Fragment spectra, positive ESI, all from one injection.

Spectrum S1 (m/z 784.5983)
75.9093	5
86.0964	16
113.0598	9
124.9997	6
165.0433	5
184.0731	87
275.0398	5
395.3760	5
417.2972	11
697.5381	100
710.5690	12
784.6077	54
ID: Small ions: 113.0598 C6H9O2+, 86.0964 C5H12N+. It comes off at 9.7 min.

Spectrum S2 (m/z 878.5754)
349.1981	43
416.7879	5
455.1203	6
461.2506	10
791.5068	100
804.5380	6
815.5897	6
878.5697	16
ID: Ion formula probably C45H82NO15+. What was isolated is the M+2 isotope of that ion. It comes off at 8.0 min.

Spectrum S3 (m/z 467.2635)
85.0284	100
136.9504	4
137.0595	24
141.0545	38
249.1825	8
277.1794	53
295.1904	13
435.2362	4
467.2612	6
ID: Ion formula probably C25H39O8+. Confidence 0.60. It comes off at 4.6 min.
Peaks:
  467.2612: precursor
  435.2362: C24H35O7+
  295.1904: C17H27O4+
  277.1794: C17H25O3+
  141.0545: C7H9O3+
  137.0595: C8H9O2+
  85.0284: C4H5O2+

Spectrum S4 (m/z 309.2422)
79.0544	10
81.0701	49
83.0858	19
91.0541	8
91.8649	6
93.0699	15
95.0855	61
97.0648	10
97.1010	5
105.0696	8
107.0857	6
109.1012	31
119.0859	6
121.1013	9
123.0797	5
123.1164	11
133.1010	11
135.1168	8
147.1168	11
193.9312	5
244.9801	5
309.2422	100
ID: A weak lead: MG 16:2, C19H34O4, [M+H-H2O]+. Confidence 0.57. It comes off at 8.3 min.
Peaks:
  309.2422: precursor
  147.1168: C11H15+
  135.1168: C10H15+
  133.1010: C10H13+
  123.1164: C9H15+
  123.0797: C8H11O+
  121.1013: C9H13+
  119.0859: C9H11+
  109.1012: C8H13+
  107.0857: C8H11+
  105.0696: C8H9+
  97.1010: C7H13+
  97.0648: C6H9O+
  95.0855: C7H11+
  93.0699: C7H9+
  91.0541: C7H7+
  83.0858: C6H11+
  81.0701: C6H9+
  79.0544: C6H7+

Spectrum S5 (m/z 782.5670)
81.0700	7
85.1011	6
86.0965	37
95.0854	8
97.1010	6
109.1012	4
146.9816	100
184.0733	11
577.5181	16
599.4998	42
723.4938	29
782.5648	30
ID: Likely the lipid PC 34:1 (C42H82NO8P, [M+Na]+). Confidence 0.77. It comes off at 6.3 min.
Peaks:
  782.5648: precursor
  723.4938: C39H73NaO8P+
  599.4998: C37H68NaO4+
  146.9816: C2H5NaO4P+
  109.1012: C8H13+
  97.1010: C7H13+
  95.0854: C7H11+
  86.0965: C5H12N+
  85.1011: C6H13+
  81.0700: C6H9+

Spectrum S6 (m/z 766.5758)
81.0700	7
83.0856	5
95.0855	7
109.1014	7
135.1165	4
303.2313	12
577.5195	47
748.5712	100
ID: Small ions: 109.1014 C8H13+, 95.0855 C7H11+, 81.0700 C6H9+. It comes off at 8.4 min.

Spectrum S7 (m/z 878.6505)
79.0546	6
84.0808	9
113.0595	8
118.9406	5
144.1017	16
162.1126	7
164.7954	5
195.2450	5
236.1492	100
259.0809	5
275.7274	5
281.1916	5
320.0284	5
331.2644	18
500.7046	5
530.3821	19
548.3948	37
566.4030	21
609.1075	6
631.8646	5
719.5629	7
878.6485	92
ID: Small ions: 162.1126 C7H16NO3+, 84.0808 C5H10N+, 79.0546 C6H7+. It comes off at 9.6 min.

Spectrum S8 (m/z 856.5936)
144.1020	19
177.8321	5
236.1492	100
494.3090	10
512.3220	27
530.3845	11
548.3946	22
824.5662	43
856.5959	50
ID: Neutral losses: CH4O to 824.5662. Small ions: 144.1020 C7H14NO2+. It comes off at 8.0 min.

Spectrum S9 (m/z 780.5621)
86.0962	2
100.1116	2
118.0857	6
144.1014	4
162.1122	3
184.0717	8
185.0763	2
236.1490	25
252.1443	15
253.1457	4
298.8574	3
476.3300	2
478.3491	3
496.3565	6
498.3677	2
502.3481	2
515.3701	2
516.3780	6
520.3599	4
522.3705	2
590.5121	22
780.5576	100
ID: Small ions: 118.0857 C5H12NO2+, 100.1116 C6H14N+, 86.0962 C5H12N+. It comes off at 9.8 min.

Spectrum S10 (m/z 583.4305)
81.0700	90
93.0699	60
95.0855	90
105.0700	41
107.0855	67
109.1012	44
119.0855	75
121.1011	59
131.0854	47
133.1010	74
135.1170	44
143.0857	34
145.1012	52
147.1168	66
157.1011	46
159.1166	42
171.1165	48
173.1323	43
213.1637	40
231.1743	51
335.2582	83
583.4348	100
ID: Small ions: 173.1323 C13H17+, 171.1165 C13H15+, 159.1166 C12H15+, 157.1011 C12H13+, 147.1168 C11H15+, 145.1012 C11H13+, 143.0857 C11H11+, 135.1170 C10H15+, 133.1010 C10H13+, 131.0854 C10H11+, 121.1011 C9H13+, 119.0855 C9H11+, 109.1012 C8H13+, 107.0855 C8H11+, 105.0700 C8H9+, 95.0855 C7H11+, 93.0699 C7H9+, 81.0700 C6H9+. Ranked ion formulas (unconfirmed): C32H59N2O7+, score 0.42. It comes off at 8.8 min.

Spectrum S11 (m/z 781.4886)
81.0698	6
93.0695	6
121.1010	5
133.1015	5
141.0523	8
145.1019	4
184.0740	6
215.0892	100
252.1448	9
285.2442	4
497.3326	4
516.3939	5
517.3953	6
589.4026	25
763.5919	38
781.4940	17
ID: Small ions: 93.0695 C7H9+, 81.0698 C6H9+. It comes off at 8.9 min.

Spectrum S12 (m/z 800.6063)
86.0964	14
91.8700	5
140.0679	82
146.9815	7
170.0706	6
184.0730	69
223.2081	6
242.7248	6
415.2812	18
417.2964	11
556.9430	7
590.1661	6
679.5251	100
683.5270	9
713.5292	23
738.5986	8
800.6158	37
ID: Small ions: 170.0706 C10H8N3+, 86.0964 C5H12N+. It comes off at 9.7 min.

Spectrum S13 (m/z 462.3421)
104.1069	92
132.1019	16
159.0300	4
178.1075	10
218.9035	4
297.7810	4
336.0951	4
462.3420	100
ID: [M+H]+ of C24H47NO7; a weak lead is LDGCC 14:0, CCCCCCCCCCCCCC(=O)OCC(O)COC(OCC[N+](C)(C)C)C(=O)[O-] or something close to it. Confidence 0.62. It comes off at 4.5 min.
Possible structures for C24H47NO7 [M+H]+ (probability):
  0.62 LDGCC 14:0, CCCCCCCCCCCCCC(=O)OCC(O)COC(OCC[N+](C)(C)C)C(=O)[O-]
  0.38 something else
Peaks:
  462.3420: precursor
  178.1075: C7H16NO4+
  132.1019: C6H14NO2+
  104.1069: C5H14NO+

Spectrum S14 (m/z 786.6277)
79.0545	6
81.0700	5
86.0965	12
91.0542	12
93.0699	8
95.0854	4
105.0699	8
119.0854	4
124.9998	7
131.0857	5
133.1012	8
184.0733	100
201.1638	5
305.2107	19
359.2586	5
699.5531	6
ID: Small ions: 133.1012 C10H13+, 131.0857 C10H11+, 105.0699 C8H9+, 93.0699 C7H9+, 91.0542 C7H7+, 86.0965 C5H12N+, 81.0700 C6H9+, 79.0545 C6H7+. It comes off at 8.5 min.

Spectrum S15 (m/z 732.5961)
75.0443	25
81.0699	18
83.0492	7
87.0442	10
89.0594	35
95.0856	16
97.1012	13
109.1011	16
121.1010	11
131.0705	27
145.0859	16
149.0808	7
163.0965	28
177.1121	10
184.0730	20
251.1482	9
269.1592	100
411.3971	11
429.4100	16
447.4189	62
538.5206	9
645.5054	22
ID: Small ions: 145.0859 C7H13O3+, 131.0705 C6H11O3+, 121.1010 C9H13+, 109.1011 C8H13+, 97.1012 C7H13+, 95.0856 C7H11+, 89.0594 C4H9O2+, 87.0442 C4H7O2+, 83.0492 C5H7O+, 81.0699 C6H9+, 75.0443 C3H7O2+. It comes off at 9.7 min.

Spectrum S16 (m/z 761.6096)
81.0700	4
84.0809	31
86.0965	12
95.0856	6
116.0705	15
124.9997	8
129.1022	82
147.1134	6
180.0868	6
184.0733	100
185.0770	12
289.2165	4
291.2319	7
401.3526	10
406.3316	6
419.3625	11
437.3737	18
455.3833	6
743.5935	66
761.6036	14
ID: Small ions: 129.1022 C6H13N2O+, 116.0705 C5H10NO2+, 95.0856 C7H11+, 86.0965 C5H12N+, 84.0809 C5H10N+. It comes off at 8.3 min.

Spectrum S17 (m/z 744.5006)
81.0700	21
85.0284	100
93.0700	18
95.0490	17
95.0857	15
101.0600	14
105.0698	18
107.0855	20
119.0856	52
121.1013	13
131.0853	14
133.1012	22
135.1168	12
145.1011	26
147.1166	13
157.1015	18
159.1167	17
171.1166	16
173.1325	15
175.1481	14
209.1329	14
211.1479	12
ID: Small ions: 173.1325 C13H17+, 171.1166 C13H15+, 159.1167 C12H15+, 157.1015 C12H13+, 147.1166 C11H15+, 145.1011 C11H13+, 135.1168 C10H15+, 133.1012 C10H13+, 131.0853 C10H11+, 121.1013 C9H13+, 119.0856 C9H11+, 107.0855 C8H11+, 105.0698 C8H9+, 101.0600 C5H9O2+, 95.0857 C7H11+, 93.0700 C7H9+, 85.0284 C4H5O2+, 81.0700 C6H9+. Ranked ion formulas (unconfirmed): C36H75NO12P+, score 0.16. It comes off at 7.5 min.

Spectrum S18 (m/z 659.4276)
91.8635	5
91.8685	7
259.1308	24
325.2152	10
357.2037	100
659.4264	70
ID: Ion formula probably C40H60NaO6+. Confidence 0.76. It comes off at 8.5 min.
Possible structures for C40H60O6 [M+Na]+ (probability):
  0.11 Mactraxanthin, CC(C=CC=C(C)C=CC1(O)C(C)(C)CC(O)CC1(C)O)=CC=CC=C(C)C=CC=C(C)C=CC1(O)C(C)(C)CC(O)CC1(C)O
  0.89 something else
Peaks:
  659.4264: precursor
  357.2037: C20H30NaO4+
  259.1308: C14H20NaO3+

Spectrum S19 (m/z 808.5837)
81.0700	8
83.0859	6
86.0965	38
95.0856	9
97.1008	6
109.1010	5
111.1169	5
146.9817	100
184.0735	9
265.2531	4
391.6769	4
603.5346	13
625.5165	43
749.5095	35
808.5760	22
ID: Ion C44H84NNaO8P+, likely [M+Na]+ of C44H84NO8P; structure open. Likely class: Glycerophospholipids. Confidence 0.72. It comes off at 6.3 min.
Peaks:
  808.5760: precursor
  749.5095: C41H75NaO8P+
  265.2531: C18H33O+
  146.9817: C2H5NaO4P+
  111.1169: C8H15+
  109.1010: C8H13+
  97.1008: C7H13+
  95.0856: C7H11+
  86.0965: C5H12N+
  83.0859: C6H11+
  81.0700: C6H9+

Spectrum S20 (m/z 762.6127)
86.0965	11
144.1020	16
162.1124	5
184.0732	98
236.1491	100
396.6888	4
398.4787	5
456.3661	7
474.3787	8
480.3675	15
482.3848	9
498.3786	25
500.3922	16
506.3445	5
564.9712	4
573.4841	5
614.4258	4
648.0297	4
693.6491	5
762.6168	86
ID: Small ions: 162.1124 C7H16NO3+, 144.1020 C7H14NO2+, 86.0965 C5H12N+. It comes off at 9.3 min.

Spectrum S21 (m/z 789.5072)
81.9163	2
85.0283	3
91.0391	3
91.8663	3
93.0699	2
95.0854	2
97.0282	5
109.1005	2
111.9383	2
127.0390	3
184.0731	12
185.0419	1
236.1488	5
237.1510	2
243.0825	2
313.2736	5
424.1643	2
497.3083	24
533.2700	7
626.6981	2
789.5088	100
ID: Small ions: 127.0390 C6H7O3+, 109.1005 C8H13+, 95.0854 C7H11+, 93.0699 C7H9+, 91.0391 C3H7O3+, 85.0283 C4H5O2+. It comes off at 8.7 min.

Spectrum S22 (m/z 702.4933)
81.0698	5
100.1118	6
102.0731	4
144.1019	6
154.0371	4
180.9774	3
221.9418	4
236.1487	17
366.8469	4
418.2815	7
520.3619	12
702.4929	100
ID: Small ions: 144.1019 C7H14NO2+, 100.1118 C6H14N+, 81.0698 C6H9+. It comes off at 6.3 min.

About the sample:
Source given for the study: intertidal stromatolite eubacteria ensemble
MS platform: Q Exactive
Preparation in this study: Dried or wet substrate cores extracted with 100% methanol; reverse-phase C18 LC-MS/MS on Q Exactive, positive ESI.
Run details: core depth: middle; material: stromatolite substrate core; time: day 1; setting: Middle of pool; method: C18 reverse phase, positive ESI, Q Exactive; extract: methanol (100%)
Project: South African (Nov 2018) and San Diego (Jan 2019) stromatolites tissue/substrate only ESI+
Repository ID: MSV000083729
